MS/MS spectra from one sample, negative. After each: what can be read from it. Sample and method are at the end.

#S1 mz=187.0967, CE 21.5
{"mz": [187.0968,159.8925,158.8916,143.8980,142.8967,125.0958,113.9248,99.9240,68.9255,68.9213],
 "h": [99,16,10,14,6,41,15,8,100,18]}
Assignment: Reads as inorganic or metal-containing ion. This scan alone may not settle the call. It comes off at 497 s.

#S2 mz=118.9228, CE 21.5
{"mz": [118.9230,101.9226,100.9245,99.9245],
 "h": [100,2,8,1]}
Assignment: Reads as inorganic or metal-containing ion. It comes off at 497 s.

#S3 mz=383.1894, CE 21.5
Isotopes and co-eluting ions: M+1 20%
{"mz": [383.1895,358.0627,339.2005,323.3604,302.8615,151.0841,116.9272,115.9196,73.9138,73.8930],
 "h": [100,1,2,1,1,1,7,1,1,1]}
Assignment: Reads as iron adduct ion (FeC16H38NO3Cl-). It comes off at 496 s.

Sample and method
Species: Solanum lycopersicum
Instrument: Thermo Q Exactive Plus Orbitrap
Material: roots
Strain: Moneymaker
Treatment: hypoxia (48 h waterlogging)
Method: C30 reversed phase, negative mode
Extract: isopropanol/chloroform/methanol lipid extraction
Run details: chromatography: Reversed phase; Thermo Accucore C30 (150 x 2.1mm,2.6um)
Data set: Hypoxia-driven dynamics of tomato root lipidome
